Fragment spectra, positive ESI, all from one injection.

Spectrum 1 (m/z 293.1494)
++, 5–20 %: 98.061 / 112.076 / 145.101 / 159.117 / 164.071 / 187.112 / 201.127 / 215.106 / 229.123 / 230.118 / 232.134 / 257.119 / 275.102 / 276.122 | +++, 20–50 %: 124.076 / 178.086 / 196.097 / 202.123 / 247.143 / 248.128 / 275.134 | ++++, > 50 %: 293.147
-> Neutral losses: CH3NO to 248.128. Fragments with one fitting formula: 159.117 C12H15+, 124.076 C7H10NO+, 112.076 C6H10NO+, 98.061 C5H8NO+. No confident formula. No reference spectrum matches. Elutes at 4.6 min.

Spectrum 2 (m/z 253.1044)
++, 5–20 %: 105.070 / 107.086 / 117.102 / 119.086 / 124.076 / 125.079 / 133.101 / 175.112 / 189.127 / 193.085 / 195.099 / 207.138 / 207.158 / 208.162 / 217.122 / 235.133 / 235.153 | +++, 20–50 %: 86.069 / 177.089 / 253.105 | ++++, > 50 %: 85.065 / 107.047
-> Best ion formula, uncertain: C11H18NaO5+. Elutes at 4.6 min.
Peaks:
  85.065: C5H9O+ (C6H9NaO4 lost)
  105.070: C8H9+ (C3H9NaO5 lost)
  107.047: C5H8NaO+ (C6H10O4 lost)
  107.086: C8H11+ (C3H7NaO5 lost)
  119.086: C9H11+ (C2H7NaO5 lost)
  177.089: C9H14NaO2+ (C2H4O3 lost)
  193.085: C11H13O3+ (H5NaO2 lost)
  195.099: C9H16NaO3+ (C2H2O2 lost)
  253.105: precursor

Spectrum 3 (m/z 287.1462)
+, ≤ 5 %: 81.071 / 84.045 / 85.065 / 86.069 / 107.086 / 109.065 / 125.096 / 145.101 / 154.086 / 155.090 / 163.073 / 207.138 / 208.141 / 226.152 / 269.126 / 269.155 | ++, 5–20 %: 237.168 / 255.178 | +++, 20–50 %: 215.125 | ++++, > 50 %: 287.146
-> Composition C12H24NaO6+; not identified further. This scan alone may not settle the call. Elutes at 4.7 min.

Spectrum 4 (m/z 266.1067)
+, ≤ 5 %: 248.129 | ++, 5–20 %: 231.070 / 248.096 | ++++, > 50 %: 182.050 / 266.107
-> [M+H]+ of C11H15N5OS, probably CSc1nc(NCC=C(C)CO)c2[nH]cnc2n1. Class: Imidazopyrimidines. Elutes at 4.7 min.
Possible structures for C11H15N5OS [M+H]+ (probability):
  0.80 CSc1nc(NCC=C(C)CO)c2[nH]cnc2n1
  0.20 not listed
Peaks:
  182.050: C6H8N5S+ from *Nc1nc(SC)nc2nc[nH]c12
  231.070: C11H11N4S+ (H2O + NH3 lost)
  248.096: C11H14N5S+ (H2O lost)
  266.107: precursor

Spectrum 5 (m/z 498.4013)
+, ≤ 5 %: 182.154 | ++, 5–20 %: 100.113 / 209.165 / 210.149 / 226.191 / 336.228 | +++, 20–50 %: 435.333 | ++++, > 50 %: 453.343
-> Fragments with one fitting formula: 100.113 C6H14N+. No confident formula. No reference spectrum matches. Elutes at 4.7 min.

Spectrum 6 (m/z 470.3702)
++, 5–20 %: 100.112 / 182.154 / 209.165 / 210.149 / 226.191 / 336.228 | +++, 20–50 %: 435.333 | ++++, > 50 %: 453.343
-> Tentatively O=C1CCCCC(=O)NCCCCCCNC(=O)CCCCC(=O)NCCCCCCN1 (C24H44N4O4, [M+NH4]+). Class: Lactams. Elutes at 4.7 min.
Possible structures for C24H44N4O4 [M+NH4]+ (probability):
  0.68 O=C1CCCCC(=O)NCCCCCCNC(=O)CCCCC(=O)NCCCCCCN1
  0.32 not listed
Peaks:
  100.112: C6H14N+
  182.154: C11H20NO+
  209.165: C12H21N2O+
  210.149: C12H20NO2+
  226.191: C12H24N3O+
  435.333: C24H43N4O3+ (H2O + NH3 lost)
  453.343: C24H45N4O4+ (NH3 lost)

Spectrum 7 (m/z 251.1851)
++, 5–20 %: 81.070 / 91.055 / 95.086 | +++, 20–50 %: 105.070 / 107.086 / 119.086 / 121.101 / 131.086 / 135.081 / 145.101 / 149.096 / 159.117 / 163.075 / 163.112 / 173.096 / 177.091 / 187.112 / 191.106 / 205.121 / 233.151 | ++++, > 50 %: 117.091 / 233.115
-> C12H27O5+; most likely C12H26O5 as [M+H]+. No structure assigned. Elutes at 4.7 min.

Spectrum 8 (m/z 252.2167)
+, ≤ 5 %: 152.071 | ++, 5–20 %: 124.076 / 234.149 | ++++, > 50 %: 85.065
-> Best ion formula, uncertain: C12H30NO4+. Class: Organooxygen compounds. This scan alone may not settle the call. Elutes at 4.7 min.
Peaks:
  85.065: C5H9O+ (C7H21NO3 lost)

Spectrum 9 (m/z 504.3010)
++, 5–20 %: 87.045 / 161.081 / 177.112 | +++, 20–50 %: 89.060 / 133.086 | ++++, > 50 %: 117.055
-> [M+NH4]+ of C21H42O12, probably COC(=O)COCCOCCOCCOCCOCCOCCOCCOCCOCCO. Class: Carboxylic acids and derivatives. Elutes at 4.7 min.
Possible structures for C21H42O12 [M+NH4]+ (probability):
  0.78 COC(=O)COCCOCCOCCOCCOCCOCCOCCOCCOCCO
  0.22 not listed
Peaks:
  87.045: C4H7O2+
  89.060: C4H9O2+ from *CCOCCO
  117.055: C5H9O3+
  161.081: C7H13O4+
  177.112: C8H17O4+ from *CCOCCOCCOCCO

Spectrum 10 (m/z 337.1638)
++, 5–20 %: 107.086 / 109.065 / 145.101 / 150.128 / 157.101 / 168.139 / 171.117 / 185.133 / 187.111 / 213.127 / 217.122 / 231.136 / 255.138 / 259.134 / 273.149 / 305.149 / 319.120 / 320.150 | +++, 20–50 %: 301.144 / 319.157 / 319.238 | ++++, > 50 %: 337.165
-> C18H25O6+; most likely C18H24O6 as [M+H]+. No structure assigned. This scan alone may not settle the call. Elutes at 4.7 min.
Peaks:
  107.086: C8H11+
  109.065: C7H9O+
  157.101: C12H13+ (C6H12O6 lost)
  171.117: C13H15+ (C5H10O6 lost)
  185.133: C14H17+ (C4H8O6 lost)
  213.127: C15H17O+ (C3H8O5 lost)
  255.138: C17H19O2+ (CH6O4 lost)
  259.134: C16H19O3+ (C2H6O3 lost)
  273.149: C17H21O3+ (CH2O2 + H2O lost)
  301.144: C18H21O4+ (2 H2O lost)
  337.165: precursor

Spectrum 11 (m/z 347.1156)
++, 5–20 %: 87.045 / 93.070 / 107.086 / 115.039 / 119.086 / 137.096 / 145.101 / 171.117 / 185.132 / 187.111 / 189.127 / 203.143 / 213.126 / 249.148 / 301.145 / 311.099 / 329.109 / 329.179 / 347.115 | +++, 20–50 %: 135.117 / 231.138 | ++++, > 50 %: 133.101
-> Fragments with one fitting formula: 171.117 C13H15+, 137.096 C9H13O+, 135.117 C10H15+, 119.086 C9H11+, 115.039 C5H7O3+, 107.086 C8H11+, 93.070 C7H9+, 87.045 C4H7O2+. Candidate ion formulas, none certain: C15H23O7S+, score 0.27; C18H20ClN2O3+, score 0.12. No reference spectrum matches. Elutes at 4.8 min.

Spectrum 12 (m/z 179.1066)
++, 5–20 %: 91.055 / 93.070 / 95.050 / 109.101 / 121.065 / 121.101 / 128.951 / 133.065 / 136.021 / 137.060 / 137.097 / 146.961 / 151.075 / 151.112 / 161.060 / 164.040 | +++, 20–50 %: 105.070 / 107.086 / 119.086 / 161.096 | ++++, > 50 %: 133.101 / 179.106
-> C11H15O2+; most likely C11H14O2 as [M+H]+. No structure assigned. Elutes at 4.8 min.
Possible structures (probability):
  0.19 Loliolide, CC1(C)CC(O)CC2(C)OC(=O)C=C12 as [M+H-H2O]+
  0.04 4a,7-dimethyl-6,8a-dihydro-5H-chromen-2-one, CC1=CC2OC(=O)C=CC2(C)CC1 as [M+H]+
  0.77 not listed
Peaks:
  91.055: C7H7+ (C4H8O2 lost)
  93.070: C7H9+ (C4H6O2 lost)
  95.050: C6H7O+ (C5H8O lost)
  105.070: C8H9+ (C3H6O2 lost)
  107.086: C8H11+ (C3H4O2 lost)
  109.101: C8H13+ (C3H2O2 lost)
  119.086: C9H11+ (C2H4O2 lost)
  121.065: C8H9O+ (C3H6O lost)
  133.065: C9H9O+ (C2H6O lost)
  137.060: C8H9O2+ (C3H6 lost)
  137.097: C9H13O+ (C2H2O lost)
  151.075: C9H11O2+ (C2H4 lost)
  151.112: C10H15O+ (CO lost)
  161.096: C11H13O+ (H2O lost)
  179.106: precursor

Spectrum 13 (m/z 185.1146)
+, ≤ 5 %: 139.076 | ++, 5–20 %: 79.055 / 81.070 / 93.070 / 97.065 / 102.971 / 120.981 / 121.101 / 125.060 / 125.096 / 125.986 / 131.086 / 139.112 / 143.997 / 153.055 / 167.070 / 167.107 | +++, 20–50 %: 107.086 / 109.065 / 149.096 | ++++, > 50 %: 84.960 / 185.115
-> Fragments with one fitting formula: 125.060 C7H9O2+, 109.065 C7H9O+. No confident formula. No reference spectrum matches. Elutes at 4.8 min.

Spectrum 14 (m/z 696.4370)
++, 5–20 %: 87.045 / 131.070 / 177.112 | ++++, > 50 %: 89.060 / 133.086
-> [M+NH4]+ of C30H62O16, probably HO-PEG15-OH, OCCOCCOCCOCCOCCOCCOCCOCCOCCOCCOCCOCCOCCOCCOCCO. Class: Organooxygen compounds. Elutes at 4.9 min.
Possible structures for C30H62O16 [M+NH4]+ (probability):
  0.89 HO-PEG15-OH, OCCOCCOCCOCCOCCOCCOCCOCCOCCOCCOCCOCCOCCOCCOCCO
  0.11 not listed
Peaks:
  87.045: C4H7O2+
  89.060: C4H9O2+ from *CCOCCO
  131.070: C6H11O3+
  177.112: C8H17O4+ from *CCOCCOCCOCCO

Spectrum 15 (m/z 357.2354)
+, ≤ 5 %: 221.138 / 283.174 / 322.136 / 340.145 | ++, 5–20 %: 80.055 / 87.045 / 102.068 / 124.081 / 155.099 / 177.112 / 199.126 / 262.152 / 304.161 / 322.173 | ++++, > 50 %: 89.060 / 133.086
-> Fragments with one fitting formula: 89.060 C4H9O2+, 87.045 C4H7O2+. No confident formula. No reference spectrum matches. Elutes at 4.9 min.

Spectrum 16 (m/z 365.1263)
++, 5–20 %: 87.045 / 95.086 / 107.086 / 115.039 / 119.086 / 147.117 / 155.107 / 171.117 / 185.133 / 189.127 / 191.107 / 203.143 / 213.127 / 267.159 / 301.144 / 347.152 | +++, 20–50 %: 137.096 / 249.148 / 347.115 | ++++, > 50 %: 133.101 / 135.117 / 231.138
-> C15H25O8S+; most likely C15H24O8S as [M+H]+. No structure assigned. This ion alone may not settle the call. Elutes at 4.9 min.
Peaks:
  87.045: C4H7O2+
  95.086: C7H11+
  107.086: C8H11+
  115.039: C5H7O3+
  119.086: C9H11+
  135.117: C10H15+
  137.096: C9H13O+
  147.117: C11H15+
  155.107: C9H15O2+
  171.117: C13H15+ (C2H10O8S lost)
  185.133: C14H17+ (CH8O8S lost)
  189.127: C13H17O+ (C2H8O7S lost)
  191.107: C12H15O2+ (C3H10O6S lost)
  203.143: C14H19O+ (CH6O7S lost)
  267.159: C15H23O4+ (H2O4S lost)

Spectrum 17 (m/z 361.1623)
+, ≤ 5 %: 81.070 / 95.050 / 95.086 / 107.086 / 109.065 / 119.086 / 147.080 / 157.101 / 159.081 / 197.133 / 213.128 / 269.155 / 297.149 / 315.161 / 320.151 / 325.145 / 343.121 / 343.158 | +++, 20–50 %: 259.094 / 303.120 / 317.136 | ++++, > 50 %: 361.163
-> C18H26NaO6+; most likely C18H26O6 as [M+Na]+. No structure assigned. This ion alone may not settle the call. Elutes at 4.9 min.
Peaks:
  81.070: C6H9+
  95.050: C6H7O+
  95.086: C7H11+
  107.086: C8H11+
  109.065: C7H9O+
  119.086: C9H11+
  147.080: C10H11O+
  157.101: C12H13+
  159.081: C11H11O+
  197.133: C15H17+ (C3H9NaO6 lost)
  213.128: C15H17O+ (C3H9NaO5 lost)
  259.094: C13H16NaO4+ (C5H10O2 lost)
  269.155: C18H21O2+ (H5NaO4 lost)
  303.120: C15H20NaO5+ (C3H6O lost)
  317.136: C16H22NaO5+ (C2H4O lost)
  361.163: precursor

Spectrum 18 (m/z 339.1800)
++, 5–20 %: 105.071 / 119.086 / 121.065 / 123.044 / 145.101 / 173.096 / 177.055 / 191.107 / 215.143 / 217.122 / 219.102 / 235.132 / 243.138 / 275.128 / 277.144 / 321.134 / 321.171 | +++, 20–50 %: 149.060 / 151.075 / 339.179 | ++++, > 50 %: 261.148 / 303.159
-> C18H27O6+; most likely C18H26O6 as [M+H]+. No structure assigned. Elutes at 4.9 min.
Peaks:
  105.071: C8H9+
  119.086: C9H11+
  121.065: C8H9O+
  123.044: C7H7O2+
  149.060: C9H9O2+ (C9H18O4 lost)
  151.075: C9H11O2+ (C9H16O4 lost)
  173.096: C12H13O+ (C6H14O5 lost)
  177.055: C10H9O3+ (C8H18O3 lost)
  191.107: C12H15O2+ (C6H12O4 lost)
  215.143: C15H19O+ (C3H8O5 lost)
  217.122: C14H17O2+ (C4H10O4 lost)
  219.102: C13H15O3+ (C5H12O3 lost)
  243.138: C16H19O2+ (C2H8O4 lost)
  261.148: C16H21O3+ (C2H6O3 lost)
  275.128: C16H19O4+ (C2H8O2 lost)
  277.144: C16H21O4+ (C2H6O2 lost)
  321.171: C18H25O5+ (H2O lost)
  339.179: precursor

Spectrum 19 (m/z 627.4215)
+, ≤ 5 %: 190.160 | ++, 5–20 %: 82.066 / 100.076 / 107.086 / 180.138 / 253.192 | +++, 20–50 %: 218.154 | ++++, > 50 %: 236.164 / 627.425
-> Candidate ion formulas, none certain: C33H59N2O9+, score 0.54. Assuming C33H59N2O9+: assigned ions: 253.192 C14H25N2O2+, 236.164 C14H22NO2+, 218.154 C14H20NO+, 190.160 C13H20N+, 180.138 C11H18NO+, 107.086 C8H11+, 100.076 C5H10NO+, 82.066 C5H8N+. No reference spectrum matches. Elutes at 4.9 min.

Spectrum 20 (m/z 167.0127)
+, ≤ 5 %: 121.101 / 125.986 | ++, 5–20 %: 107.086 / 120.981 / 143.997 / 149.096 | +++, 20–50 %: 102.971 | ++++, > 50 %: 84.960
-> Reads as inorganic or metal-containing ion. Elutes at 4.9 min.

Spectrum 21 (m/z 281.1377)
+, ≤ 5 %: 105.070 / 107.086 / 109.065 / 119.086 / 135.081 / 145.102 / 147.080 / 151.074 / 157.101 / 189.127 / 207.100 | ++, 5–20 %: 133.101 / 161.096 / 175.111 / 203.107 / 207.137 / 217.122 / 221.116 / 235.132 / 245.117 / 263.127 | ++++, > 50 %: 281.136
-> Neutral losses: H2O to 263.127, 2 H2O to 245.117, CH2O2 to 235.132, CH2O2 + H2O to 217.122. Fragments with one fitting formula: 161.096 C11H13O+, 157.101 C12H13+, 135.081 C9H11O+, 119.086 C9H11+, 109.065 C7H9O+, 107.086 C8H11+, 105.070 C8H9+. No confident formula. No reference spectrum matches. Elutes at 4.9 min.

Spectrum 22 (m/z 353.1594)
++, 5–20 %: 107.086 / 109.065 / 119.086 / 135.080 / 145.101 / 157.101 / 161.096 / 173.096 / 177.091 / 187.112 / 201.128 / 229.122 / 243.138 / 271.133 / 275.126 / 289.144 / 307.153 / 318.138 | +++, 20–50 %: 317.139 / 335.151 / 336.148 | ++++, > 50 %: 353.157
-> Neutral losses: H2O to 335.151, 2 H2O to 317.139, CH2O2 + H2O to 289.144, C6H12O6 to 173.096. Fragments with one fitting formula: 135.080 C9H11O+, 119.086 C9H11+, 109.065 C7H9O+, 107.086 C8H11+. No confident formula. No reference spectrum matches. Elutes at 5.0 min.

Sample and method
Source given for the study: environmental samples
Acquired on: Q Exactive
Preparation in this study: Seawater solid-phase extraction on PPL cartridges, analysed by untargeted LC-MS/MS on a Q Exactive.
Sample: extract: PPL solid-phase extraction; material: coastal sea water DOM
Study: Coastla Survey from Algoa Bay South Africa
